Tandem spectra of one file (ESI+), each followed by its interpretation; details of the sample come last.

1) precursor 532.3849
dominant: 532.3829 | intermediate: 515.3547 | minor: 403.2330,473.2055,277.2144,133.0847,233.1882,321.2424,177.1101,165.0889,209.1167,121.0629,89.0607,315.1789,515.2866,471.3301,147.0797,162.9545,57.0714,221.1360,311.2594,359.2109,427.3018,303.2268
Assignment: Likely CC(C)(C)CC(C)(C)c1ccc(OCCOCCOCCOCCOCCOCCOCCO)cc1 (C28H50O8, [M+NH4]+). Estimated probability 0.73. Retention time: 64 s.
Peak assignments: 277.2144 = C18H29O2+ from *CCOCCOc1ccc(C(C)(C)CC(C)(C)C)cc1; 403.2330 = C20H35O8+ from *c1ccc(OCCOCCOCCOCCOCCOCCOCCO)cc1; 515.3547 = C28H51O8+ (NH3 lost); 532.3829 = C28H54NO8+ (precursor)
Ranked candidates for C28H50O8 [M+NH4]+: CC(C)(C)CC(C)(C)c1ccc(OCCOCCOCCOCCOCCOCCOCCO)cc1: 0.73; CCCCCC(C)(C)c1ccc(OCCOCCOCCOCCOCCOCCOCCO)cc1: 0.03; other: 0.24

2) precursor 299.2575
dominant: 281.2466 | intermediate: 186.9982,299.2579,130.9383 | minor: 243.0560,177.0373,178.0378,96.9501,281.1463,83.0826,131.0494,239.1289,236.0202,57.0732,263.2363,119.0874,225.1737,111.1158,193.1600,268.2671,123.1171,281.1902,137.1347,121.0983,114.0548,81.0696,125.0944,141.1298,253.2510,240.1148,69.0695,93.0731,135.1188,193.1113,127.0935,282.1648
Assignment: Tentative composition C18H35O3+. May be an in-source fragment. Retention time: 66 s.

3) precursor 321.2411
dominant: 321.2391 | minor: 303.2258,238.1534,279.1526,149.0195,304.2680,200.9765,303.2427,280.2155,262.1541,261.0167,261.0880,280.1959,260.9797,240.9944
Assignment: Tentative composition C18H34NaO3+. This ion alone may not settle the call. Retention time: 72 s.

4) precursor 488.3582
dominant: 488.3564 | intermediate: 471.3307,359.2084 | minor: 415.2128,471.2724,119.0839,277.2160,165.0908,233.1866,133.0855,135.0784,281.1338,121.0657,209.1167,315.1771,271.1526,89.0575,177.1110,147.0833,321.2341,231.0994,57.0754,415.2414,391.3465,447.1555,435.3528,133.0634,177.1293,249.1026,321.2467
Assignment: Composition C26H50NO7+; not identified further. A better scan would help confirm this. Retention time: 77 s.

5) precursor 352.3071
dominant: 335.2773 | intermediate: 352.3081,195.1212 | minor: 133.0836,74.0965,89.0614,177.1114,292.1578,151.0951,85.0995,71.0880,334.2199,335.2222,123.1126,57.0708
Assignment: Tentative composition C18H42NO5+. This ion alone may not settle the call. Estimated probability 0.61. Retention time: 78 s.
Peak assignments: 335.2773 = C18H39O5+ (NH3 lost); 352.3081 = C18H42NO5+ (precursor)

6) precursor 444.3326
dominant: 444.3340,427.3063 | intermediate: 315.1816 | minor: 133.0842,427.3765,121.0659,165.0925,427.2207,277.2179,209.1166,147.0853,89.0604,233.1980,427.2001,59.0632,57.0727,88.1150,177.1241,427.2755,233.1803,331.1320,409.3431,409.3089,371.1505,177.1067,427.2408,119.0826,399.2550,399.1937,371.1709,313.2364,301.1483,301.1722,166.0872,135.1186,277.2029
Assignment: Likely CC(C)(C)CC(C)(C)c1ccc(OCCOCCOCCOCCOCCO)cc1 (C24H42O6, [M+NH4]+). A better scan would help confirm this. Estimated probability 0.72. Retention time: 79 s.
Peak assignments: 209.1166 = C12H17O3+; 315.1816 = C16H27O6+ from *c1ccc(OCCOCCOCCOCCOCCO)cc1; 427.3063 = C24H43O6+ (NH3 lost); 444.3340 = C24H46NO6+ (precursor)
Ranked candidates for C24H42O6 [M+NH4]+: CC(C)(C)CC(C)(C)c1ccc(OCCOCCOCCOCCOCCO)cc1: 0.72; other: 0.28

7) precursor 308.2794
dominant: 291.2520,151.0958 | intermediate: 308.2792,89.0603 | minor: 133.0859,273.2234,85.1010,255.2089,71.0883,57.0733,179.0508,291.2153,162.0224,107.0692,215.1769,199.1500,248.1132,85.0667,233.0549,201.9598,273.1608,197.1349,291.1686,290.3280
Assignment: Tentative composition C16H38NO4+. Estimated probability 0.69. Retention time: 81 s.
Peak assignments: 85.1010 = C6H13+; 151.0958 = C6H15O4+ (C10H23N lost); 291.2520 = C16H35O4+ (NH3 lost); 308.2792 = C16H38NO4+ (precursor)
Ranked candidates for C16H34O4 [M+NH4]+: 2-[2-(2-decoxyethoxy)ethoxy]ethanol, CCCCCCCCCCOCCOCCOCCO: 0.20; 2-[2-[2-(3-methylnonoxy)ethoxy]ethoxy]ethanol, CCCCCCC(C)CCOCCOCCOCCO: 0.04; 2-[2-[2-(8-methylnonoxy)ethoxy]ethoxy]ethanol, CC(C)CCCCCCCOCCOCCOCCO: 0.04; 2-[2-[2-(2-methylnonoxy)ethoxy]ethoxy]ethanol, CCCCCCCC(C)COCCOCCOCCO: 0.03; other: 0.69

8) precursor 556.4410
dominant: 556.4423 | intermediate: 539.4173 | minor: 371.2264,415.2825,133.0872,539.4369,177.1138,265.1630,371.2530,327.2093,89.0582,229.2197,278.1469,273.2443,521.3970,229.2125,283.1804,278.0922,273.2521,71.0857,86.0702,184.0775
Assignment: [M+NH4]+ of C28H58O9; a weak lead is Octaethylene glycol monododecyl ether, CCCCCCCCCCCCOCCOCCOCCOCCOCCOCCOCCOCCO or something close to it. A better scan would help confirm this. Estimated probability 0.58. Retention time: 84 s.
Peak assignments: 177.1138 = C11H15NO+•; 265.1630 = C12H25O6+; 371.2264 = C16H35O9+ (C12H27N lost); 539.4173 = C28H59O9+ (NH3 lost); 556.4423 = C28H62NO9+ (precursor)
Ranked candidates for C28H58O9 [M+NH4]+: Octaethylene glycol monododecyl ether, CCCCCCCCCCCCOCCOCCOCCOCCOCCOCCOCCOCCO: 0.58; other: 0.42

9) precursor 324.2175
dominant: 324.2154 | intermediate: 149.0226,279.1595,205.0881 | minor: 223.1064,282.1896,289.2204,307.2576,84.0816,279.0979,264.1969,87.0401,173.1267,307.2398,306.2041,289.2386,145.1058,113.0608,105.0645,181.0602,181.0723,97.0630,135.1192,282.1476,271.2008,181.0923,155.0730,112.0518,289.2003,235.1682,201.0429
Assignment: Likely formula C18H26O4 ([M+NH4]+, ion C18H30NO4+). Class: Benzene and substituted derivatives. A better scan would help confirm this. Estimated probability 0.76. Retention time: 86 s.
Peak assignments: 149.0226 = C8H5O3+ (C10H25NO lost); 264.1969 = C16H26NO2+ (C2H4O2 lost); 279.1595 = C16H23O4+ (C2H7N lost); 324.2154 = C18H30NO4+ (precursor)
Ranked candidates for C18H26O4 [M+NH4]+: 1-O-butyl 4-O-hexyl benzene-1,4-dicarboxylate, CCCCCCOC(=O)c1ccc(C(=O)OCCCC)cc1: 0.09; 1-O-butyl 2-O-hexyl benzene-1,2-dicarboxylate, CCCCCCOC(=O)c1ccccc1C(=O)OCCCC: 0.05; 1-O-butyl 3-O-hexyl benzene-1,3-dicarboxylate, CCCCCCOC(=O)c1cccc(C(=O)OCCCC)c1: 0.03; other: 0.83

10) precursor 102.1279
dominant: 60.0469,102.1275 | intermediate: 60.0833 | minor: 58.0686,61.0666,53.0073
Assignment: Tentative composition C6H16N+. Retention time: 88 s.

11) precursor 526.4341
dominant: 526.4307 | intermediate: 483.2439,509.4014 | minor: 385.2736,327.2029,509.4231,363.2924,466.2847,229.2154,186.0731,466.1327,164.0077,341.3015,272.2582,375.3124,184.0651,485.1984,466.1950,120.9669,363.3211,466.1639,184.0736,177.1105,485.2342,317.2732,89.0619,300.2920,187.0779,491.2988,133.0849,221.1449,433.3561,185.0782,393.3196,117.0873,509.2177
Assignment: Tentative composition C27H60NO8+. A better scan would help confirm this. Retention time: 100 s.

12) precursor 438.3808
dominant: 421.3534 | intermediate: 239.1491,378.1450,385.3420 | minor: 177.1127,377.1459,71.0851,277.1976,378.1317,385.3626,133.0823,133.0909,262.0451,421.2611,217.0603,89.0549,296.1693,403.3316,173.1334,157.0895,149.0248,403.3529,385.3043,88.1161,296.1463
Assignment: Likely formula C23H48O6 ([M+NH4]+, ion C23H52NO6+). A better scan would help confirm this. Estimated probability 0.85. Retention time: 109 s.
Peak assignments: 71.0851 = C5H11+; 239.1491 = C10H23O6+ (C13H29N lost); 421.3534 = C23H49O6+ (NH3 lost)
Ranked candidates for C23H48O6 [M+NH4]+: 2-[2-[2-[2-(2-tridecoxyethoxy)ethoxy]ethoxy]ethoxy]ethanol, CCCCCCCCCCCCCOCCOCCOCCOCCOCCO: 0.22; other: 0.78

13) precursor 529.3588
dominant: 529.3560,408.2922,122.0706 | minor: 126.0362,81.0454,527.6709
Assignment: Likely formula C30H49N4O2S ([M]+, ion C30H49N4O2S+). Class: Diazines. Estimated probability 0.88. Retention time: 118 s.
Peak assignments: 122.0706 = C6H8N3+; 126.0362 = C6H8NS+; 408.2922 = C24H42NO2S+ (C6H7N3 lost); 529.3560 = C30H49N4O2S+ (precursor)
Ranked candidates for C30H49N4O2S [M]+: CCCCCCCCC=CCCCCCCCC(=O)OCCc1sc[n+](Cc2cnc(C)nc2N)c1C (in silico): 0.14; other: 0.86

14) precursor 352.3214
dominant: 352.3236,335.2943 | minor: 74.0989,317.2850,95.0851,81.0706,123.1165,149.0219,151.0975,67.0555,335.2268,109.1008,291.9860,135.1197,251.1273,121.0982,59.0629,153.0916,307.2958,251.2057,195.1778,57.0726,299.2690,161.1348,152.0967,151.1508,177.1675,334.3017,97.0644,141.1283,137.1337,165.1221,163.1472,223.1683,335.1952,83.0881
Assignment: Precursor loses NH3 to 335.2943. Ranked ion formulas (unconfirmed): C22H42NO2+ (48% of fragment height). Top candidate: [M+H]+ of C22H41NO2. If C22H42NO2+: peaks explained: 335.2943 C22H39O2+, 317.2850 C22H37O+, 123.1165 C9H15+, 95.0851 C7H11+, 81.0706 C6H9+. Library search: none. Retention time: 141 s.

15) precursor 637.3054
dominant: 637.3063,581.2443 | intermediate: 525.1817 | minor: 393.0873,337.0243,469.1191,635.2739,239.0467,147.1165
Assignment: Tentative composition C33H51O8P2+. This ion alone may not settle the call. Estimated probability 0.76. Retention time: 152 s.
Peak assignments: 393.0873 = C15H23O8P2+; 469.1191 = C21H27O8P2+ (C12H24 lost); 525.1817 = C25H35O8P2+ (C8H16 lost); 581.2443 = C29H43O8P2+ (C4H8 lost); 637.3063 = C33H51O8P2+ (precursor)

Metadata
Organism or sample type: Homo sapiens
This injection: medium: delipidated serum DMEM; strain: HuH-7_Lok; material: HuH-7_Lok liver cell line cells; genotype: TM6SF2 knockdown (shRNA); treatment: BSA-oleate; dose: 200 µM oleate for 24 h
Study: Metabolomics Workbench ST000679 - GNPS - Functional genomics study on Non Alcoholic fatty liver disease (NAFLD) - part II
